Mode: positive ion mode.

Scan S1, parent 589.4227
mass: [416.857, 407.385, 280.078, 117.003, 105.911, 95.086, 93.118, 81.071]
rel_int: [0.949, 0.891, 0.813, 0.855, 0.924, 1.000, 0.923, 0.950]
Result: Best ion formula, uncertain: C32H62O7P+. This scan alone may not settle the call. RT 1129 s.

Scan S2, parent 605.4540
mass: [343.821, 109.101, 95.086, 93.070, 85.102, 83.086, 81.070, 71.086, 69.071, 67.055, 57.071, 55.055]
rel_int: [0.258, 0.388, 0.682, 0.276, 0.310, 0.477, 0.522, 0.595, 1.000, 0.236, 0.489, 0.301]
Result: Fragments with one fitting formula: 109.101 C8H13+, 95.086 C7H11+, 93.070 C7H9+, 83.086 C6H11+, 81.070 C6H9+, 71.086 C5H11+. No formula scored well. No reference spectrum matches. RT 1233 s.

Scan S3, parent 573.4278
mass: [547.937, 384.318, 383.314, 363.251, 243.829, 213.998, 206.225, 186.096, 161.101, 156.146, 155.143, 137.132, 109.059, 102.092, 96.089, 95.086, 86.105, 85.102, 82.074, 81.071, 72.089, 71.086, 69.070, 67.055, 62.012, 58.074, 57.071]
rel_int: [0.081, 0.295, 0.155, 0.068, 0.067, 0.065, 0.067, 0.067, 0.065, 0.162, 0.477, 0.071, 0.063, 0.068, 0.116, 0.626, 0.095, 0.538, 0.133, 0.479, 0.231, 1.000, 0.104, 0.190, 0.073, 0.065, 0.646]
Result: Fragments with one fitting formula: 102.092 C5H12NO+, 95.086 C7H11+, 85.102 C6H13+, 81.071 C6H9+, 71.086 C5H11+, 69.070 C5H9+, 67.055 C5H7+. No formula scored well. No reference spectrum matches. RT 1153 s.

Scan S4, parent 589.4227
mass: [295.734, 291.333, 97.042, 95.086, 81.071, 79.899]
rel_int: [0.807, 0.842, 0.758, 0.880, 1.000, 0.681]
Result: Likely CCCCCCCCCCCCCC(=O)OCC(COP(=O)(O)OC)OC(=O)CCCCCCCCCCCCC or a close isomer (C32H63O8P, [M+H-H2O]+). This scan alone may not settle the call. RT 1209 s.
Assigned peaks: 95.086 = C7H11+ | 81.071 = C6H9+

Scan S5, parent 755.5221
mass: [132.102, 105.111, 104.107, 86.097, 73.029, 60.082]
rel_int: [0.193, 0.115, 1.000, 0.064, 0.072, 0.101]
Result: Fragments with one fitting formula: 104.107 C5H14NO+, 86.097 C5H12N+, 73.029 C3H5O2+. No formula scored well. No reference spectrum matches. RT 1167 s.

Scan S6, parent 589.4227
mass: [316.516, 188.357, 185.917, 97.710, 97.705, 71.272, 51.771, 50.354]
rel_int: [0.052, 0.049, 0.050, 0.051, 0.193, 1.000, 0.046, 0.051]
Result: Best ion formula, uncertain: C32H62O7P+. This scan alone may not settle the call. Some main peaks are unassigned, so the spectrum may be mixed. RT 1134 s.

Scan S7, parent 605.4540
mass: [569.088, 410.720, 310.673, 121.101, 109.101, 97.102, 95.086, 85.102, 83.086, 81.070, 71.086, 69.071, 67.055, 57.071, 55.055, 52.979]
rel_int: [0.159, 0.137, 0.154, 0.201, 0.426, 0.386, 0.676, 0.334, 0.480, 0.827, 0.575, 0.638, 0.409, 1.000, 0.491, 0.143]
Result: Fragments with one fitting formula: 121.101 C9H13+, 109.101 C8H13+, 97.102 C7H13+, 95.086 C7H11+, 85.102 C6H13+, 83.086 C6H11+, 81.070 C6H9+, 71.086 C5H11+, 69.071 C5H9+. No formula scored well. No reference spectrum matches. RT 1190 s.

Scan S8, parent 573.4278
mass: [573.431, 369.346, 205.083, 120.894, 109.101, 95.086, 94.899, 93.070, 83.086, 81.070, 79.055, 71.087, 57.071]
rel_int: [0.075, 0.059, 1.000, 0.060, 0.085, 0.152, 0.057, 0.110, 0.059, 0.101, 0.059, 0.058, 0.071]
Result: Best ion formula, uncertain: C37H58NaO3+. RT 1197 s.

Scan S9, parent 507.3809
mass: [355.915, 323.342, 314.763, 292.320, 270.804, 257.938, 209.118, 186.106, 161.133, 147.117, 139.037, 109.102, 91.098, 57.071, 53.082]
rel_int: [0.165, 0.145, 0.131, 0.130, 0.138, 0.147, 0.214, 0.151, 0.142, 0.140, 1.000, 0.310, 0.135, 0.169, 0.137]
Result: Fragments with one fitting formula: 161.133 C12H17+, 147.117 C11H15+, 109.102 C8H13+. No formula scored well. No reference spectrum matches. RT 1143 s.

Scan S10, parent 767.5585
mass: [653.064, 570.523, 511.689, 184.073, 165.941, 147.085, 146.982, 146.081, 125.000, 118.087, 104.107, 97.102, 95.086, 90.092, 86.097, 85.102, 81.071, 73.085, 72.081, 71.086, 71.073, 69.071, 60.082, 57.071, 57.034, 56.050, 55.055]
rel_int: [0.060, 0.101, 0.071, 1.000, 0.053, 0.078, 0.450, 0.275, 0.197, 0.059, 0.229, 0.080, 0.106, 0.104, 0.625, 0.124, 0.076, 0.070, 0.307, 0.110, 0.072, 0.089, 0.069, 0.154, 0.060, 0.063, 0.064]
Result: Fragments with one fitting formula: 118.087 C5H12NO2+, 104.107 C5H14NO+, 97.102 C7H13+, 95.086 C7H11+, 90.092 C4H12NO+, 86.097 C5H12N+, 85.102 C6H13+, 72.081 C4H10N+, 71.086 C5H11+. No formula scored well. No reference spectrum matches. RT 1181 s.

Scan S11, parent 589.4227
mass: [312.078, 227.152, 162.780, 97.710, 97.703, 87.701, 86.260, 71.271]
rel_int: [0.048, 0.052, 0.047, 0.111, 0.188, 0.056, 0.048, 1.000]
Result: Best ion formula, uncertain: C32H62O7P+. This scan alone may not settle the call. Some main peaks are unassigned, so the spectrum may be mixed. RT 1131 s.

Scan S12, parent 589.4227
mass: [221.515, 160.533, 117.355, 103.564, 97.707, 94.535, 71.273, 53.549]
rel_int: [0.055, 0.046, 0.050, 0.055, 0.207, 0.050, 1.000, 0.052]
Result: Best ion formula, uncertain: C32H62O7P+. This scan alone may not settle the call. Some main peaks are unassigned, so the spectrum may be mixed. RT 1138 s.

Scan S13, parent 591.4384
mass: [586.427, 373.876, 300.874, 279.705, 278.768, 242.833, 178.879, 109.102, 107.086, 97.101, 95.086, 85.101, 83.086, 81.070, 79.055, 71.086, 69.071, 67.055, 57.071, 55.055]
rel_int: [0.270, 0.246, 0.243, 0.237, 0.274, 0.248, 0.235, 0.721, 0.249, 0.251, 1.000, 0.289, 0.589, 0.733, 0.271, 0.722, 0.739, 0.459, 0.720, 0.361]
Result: Ranked ion formulas (unconfirmed): C32H64O7P+ (score 0.51, explains 57%). Top candidate: [M+H]+ of C32H63O7P. Assuming C32H64O7P+: main product ions: 109.102 C8H13+, 107.086 C8H11+, 97.101 C7H13+, 95.086 C7H11+, 85.101 C6H13+, 83.086 C6H11+, 81.070 C6H9+, 79.055 C6H7+, 71.086 C5H11+, 69.071 C5H9+, 67.055 C5H7+, 57.071 C4H9+, 55.055 C4H7+. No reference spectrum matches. RT 1177 s.

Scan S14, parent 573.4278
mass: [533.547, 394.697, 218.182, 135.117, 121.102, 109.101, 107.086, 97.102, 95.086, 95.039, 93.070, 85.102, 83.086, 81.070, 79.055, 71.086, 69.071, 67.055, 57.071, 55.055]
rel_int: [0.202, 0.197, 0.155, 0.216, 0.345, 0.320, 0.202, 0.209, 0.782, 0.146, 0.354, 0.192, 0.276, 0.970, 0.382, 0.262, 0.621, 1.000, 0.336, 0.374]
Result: Fragments with one fitting formula: 135.117 C10H15+, 121.102 C9H13+, 109.101 C8H13+, 107.086 C8H11+, 97.102 C7H13+, 95.086 C7H11+, 93.070 C7H9+, 85.102 C6H13+, 83.086 C6H11+, 81.070 C6H9+, 79.055 C6H7+, 69.071 C5H9+. No formula scored well. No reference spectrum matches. RT 1177 s.

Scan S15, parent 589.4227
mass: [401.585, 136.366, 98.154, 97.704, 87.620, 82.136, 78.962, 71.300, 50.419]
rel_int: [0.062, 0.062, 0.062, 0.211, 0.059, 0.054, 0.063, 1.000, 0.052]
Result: Best ion formula, uncertain: C32H62O7P+. This scan alone may not settle the call. Some main peaks are unassigned, so the spectrum may be mixed. RT 1143 s.

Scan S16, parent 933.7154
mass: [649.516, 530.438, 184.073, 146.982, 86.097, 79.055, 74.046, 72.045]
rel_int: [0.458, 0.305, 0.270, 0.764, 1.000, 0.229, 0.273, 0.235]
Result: Fragments with one fitting formula: 86.097 C5H12N+, 79.055 C6H7+, 72.045 C3H6NO+. No formula scored well. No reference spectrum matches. RT 1202 s.

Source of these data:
Organism or sample type: Homo sapiens
Acquired on: Q Exactive Plus
Material: blood plasma
Extract: MTBE/methanol
Dataset: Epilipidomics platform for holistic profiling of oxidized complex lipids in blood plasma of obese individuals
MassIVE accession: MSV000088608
